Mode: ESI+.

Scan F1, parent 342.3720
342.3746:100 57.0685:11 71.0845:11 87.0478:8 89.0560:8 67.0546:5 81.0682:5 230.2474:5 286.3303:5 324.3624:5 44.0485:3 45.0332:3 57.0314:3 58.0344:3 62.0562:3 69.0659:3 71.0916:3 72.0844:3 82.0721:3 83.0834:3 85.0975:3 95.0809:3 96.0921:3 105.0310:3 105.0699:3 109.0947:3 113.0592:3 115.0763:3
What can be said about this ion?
Ion formula probably C22H48NO+. The call may need more than this one scan. Eluted at 75 s.

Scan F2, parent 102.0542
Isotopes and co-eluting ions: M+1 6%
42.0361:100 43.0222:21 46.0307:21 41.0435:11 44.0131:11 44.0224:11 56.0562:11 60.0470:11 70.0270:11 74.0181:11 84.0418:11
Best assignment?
Ion formula probably C4H8NO2+. Some main peaks are unassigned, so the spectrum may be mixed. Eluted at 67 s.

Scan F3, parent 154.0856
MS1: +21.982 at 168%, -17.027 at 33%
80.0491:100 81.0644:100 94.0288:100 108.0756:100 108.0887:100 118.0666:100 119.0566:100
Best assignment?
The ion is C8H12NO2+. Some main peaks are unassigned, so the spectrum may be mixed. Eluted at 69 s.

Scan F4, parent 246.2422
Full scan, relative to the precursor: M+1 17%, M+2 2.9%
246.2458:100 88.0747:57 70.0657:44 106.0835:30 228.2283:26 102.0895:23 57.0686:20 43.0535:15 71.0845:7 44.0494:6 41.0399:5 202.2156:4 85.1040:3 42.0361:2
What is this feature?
By mass alone: 88.0747 C4H10NO+, 71.0845 C5H11+, 57.0686 C4H9+, 44.0494 C2H6N+, 43.0535 C3H7+. Formula: undetermined. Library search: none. Eluted at 64 s.

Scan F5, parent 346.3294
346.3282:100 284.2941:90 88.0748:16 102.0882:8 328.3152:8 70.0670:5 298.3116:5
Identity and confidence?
Tentatively 2-[2-(2-hydroxyethoxy)ethyl-tetradecylamino]ethanol, CCCCCCCCCCCCCCN(CCO)CCOCCO or a related isomer (C20H43NO3, [M+H]+). Class: Organonitrogen compounds. (p = 0.51). Eluted at 74 s.
Peak formulas, by exact mass: 88.0748 C4H10NO+; 284.2941 C18H38NO+ loss of C2H6O2; 298.3116 C19H40NO+ loss of CH4O2; 346.3282 precursor
Ranked candidates for C20H43NO3 [M+H]+: 2-[2-(2-hydroxyethoxy)ethyl-tetradecylamino]ethanol, CCCCCCCCCCCCCCN(CCO)CCOCCO (37%); not listed (63%)

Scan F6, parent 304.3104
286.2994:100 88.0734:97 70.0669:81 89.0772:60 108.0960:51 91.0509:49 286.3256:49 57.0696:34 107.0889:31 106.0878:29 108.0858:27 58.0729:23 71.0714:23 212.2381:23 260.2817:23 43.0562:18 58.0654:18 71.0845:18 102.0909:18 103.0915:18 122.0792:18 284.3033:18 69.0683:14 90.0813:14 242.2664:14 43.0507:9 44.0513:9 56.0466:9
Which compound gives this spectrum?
Precursor loses H2O to 286.2994, HF to 284.3033. By mass alone: 71.0845 C5H11+, 58.0654 C3H8N+, 57.0696 C4H9+. Formula: undetermined. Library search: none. Eluted at 71 s.

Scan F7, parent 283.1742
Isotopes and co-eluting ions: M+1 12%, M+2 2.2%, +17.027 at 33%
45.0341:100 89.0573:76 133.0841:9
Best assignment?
Tentatively Hexaethylene glycol, OCCOCCOCCOCCOCCOCCO (C12H26O7, [M+H]+). Class: Organooxygen compounds. This scan alone may not settle the call. (p = 0.68). Eluted at 64 s.
Peak formulas, by exact mass: 45.0341 C2H5O+
Ranked candidates for C12H26O7 [M+H]+: Hexaethylene glycol, OCCOCCOCCOCCOCCOCCO (68%); not listed (32%)

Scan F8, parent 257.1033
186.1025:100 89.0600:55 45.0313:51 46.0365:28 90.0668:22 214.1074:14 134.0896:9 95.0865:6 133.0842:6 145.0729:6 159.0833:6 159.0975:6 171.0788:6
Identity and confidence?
Likely Lumiflavin, Cc1cc2nc3c(O)nc(=O)nc-3n(C)c2cc1C (C13H12N4O2, [M+H]+). Class: Pteridines and derivatives. (p = 0.71) The spectrum may be mixed. Eluted at 66 s.
Peak formulas, by exact mass: 186.1025 C11H12N3+ loss of C2HNO2
Ranked candidates for C13H12N4O2 [M+H]+: Lumiflavin, Cc1cc2nc3c(O)nc(=O)nc-3n(C)c2cc1C (71%); not listed (29%)

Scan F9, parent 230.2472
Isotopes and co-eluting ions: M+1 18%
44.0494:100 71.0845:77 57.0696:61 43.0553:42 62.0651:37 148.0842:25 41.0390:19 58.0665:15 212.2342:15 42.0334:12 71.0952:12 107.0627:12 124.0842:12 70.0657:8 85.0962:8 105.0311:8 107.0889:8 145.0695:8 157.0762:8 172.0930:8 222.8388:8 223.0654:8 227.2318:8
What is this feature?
Ranked ion formulas (unconfirmed): C14H32NO+ (46% of fragment height). If right, neutral C14H31NO, [M+H]+. Under C14H32NO+: assigned ions: 71.0845 C5H11+, 70.0657 C4H8N+, 57.0696 C4H9+, 44.0494 C2H6N+, 43.0553 C3H7+, 42.0334 C2H4N+, 41.0390 C3H5+. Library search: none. Eluted at 74 s.

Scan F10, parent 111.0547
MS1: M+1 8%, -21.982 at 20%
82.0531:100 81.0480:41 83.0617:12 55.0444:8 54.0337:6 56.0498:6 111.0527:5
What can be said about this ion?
By mass alone: 56.0498 C3H6N+, 54.0337 C3H4N+. Formula: undetermined. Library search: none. Eluted at 65 s.

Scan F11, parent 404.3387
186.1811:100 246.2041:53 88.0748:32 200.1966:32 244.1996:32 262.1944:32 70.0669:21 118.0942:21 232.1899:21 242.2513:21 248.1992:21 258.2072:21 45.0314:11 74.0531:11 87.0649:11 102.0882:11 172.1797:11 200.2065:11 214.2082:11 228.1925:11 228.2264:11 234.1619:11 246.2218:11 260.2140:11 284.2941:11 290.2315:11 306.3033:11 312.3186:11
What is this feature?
By mass alone: 172.1797 C9H22N3+, 88.0748 C4H10NO+. Formula: undetermined. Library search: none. Eluted at 67 s.

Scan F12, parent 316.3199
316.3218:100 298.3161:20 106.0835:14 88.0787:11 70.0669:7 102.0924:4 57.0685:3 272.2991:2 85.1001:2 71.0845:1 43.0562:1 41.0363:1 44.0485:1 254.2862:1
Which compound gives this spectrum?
The ion is C19H42NO2+. This scan alone may not settle the call. Eluted at 70 s.

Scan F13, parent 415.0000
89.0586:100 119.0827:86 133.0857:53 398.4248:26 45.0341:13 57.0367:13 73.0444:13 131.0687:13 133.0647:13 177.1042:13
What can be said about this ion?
By mass alone: 89.0586 C4H9O2+, 45.0341 C2H5O+. Often a marker: 89.0586 (polyethylene glycol unit); isomers are possible. Formula: undetermined. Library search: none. The spectrum may be mixed. Eluted at 69 s.

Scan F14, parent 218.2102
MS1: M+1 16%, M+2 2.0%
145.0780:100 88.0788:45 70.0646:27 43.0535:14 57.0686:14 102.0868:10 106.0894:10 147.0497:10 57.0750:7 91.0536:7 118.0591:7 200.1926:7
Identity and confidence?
Ion formula probably C12H28NO2+. This scan alone may not settle the call. Some main peaks are unassigned, so the spectrum may be mixed. Eluted at 65 s.

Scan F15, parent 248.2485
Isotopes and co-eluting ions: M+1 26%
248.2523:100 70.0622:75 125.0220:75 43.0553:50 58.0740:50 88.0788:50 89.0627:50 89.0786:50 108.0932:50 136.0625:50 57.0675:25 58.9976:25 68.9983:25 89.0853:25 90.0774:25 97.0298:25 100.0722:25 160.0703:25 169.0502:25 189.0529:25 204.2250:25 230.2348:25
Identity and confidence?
Ion formula probably C14H32NO2+. What was isolated is the M+2 isotope of that ion. Eluted at 67 s.

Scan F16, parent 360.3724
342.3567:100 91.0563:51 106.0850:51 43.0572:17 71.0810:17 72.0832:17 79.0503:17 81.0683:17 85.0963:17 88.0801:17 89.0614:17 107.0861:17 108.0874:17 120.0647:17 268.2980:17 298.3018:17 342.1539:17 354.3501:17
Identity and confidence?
By mass alone: 120.0647 C4H10NO3+, 106.0850 C4H12NO2+. Formula: undetermined. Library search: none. Eluted at 67 s.

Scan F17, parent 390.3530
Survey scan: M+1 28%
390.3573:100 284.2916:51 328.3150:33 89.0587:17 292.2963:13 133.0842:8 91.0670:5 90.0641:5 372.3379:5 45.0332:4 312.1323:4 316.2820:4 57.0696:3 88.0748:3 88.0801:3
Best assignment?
By mass alone: 89.0587 C4H9O2+, 88.0748 C4H10NO+, 57.0696 C4H9+, 45.0332 C2H5O+. Often a marker: 89.0587 (polyethylene glycol unit); isomers are possible. Formula: undetermined. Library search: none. Eluted at 74 s.

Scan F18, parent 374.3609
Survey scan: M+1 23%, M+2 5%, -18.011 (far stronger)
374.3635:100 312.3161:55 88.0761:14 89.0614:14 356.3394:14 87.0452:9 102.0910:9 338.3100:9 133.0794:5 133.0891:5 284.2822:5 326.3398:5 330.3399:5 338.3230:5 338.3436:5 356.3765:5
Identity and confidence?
The ion is C22H48NO3+. This scan alone may not settle the call. Eluted at 66 s.

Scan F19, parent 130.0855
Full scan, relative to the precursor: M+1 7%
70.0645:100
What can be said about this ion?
Ion formula probably C6H12NO2+. (p = 0.88). Eluted at 71 s.
Peak formulas, by exact mass: 70.0645 C4H8N+ loss of C2H4O2
Ranked candidates for C6H11NO2 [M+H]+: O=C(O)CC1CCCN1 (9%); Methyl D-prolinate, COC(=O)C1CCCN1 (6%); not listed (85%)

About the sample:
Sample origin: Homo sapiens
MS platform: ABI Sciex 6600 TripleTOF
Material: Cultured cells
Strain: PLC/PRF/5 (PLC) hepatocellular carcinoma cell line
Genotype: circLARP2 knockout
Run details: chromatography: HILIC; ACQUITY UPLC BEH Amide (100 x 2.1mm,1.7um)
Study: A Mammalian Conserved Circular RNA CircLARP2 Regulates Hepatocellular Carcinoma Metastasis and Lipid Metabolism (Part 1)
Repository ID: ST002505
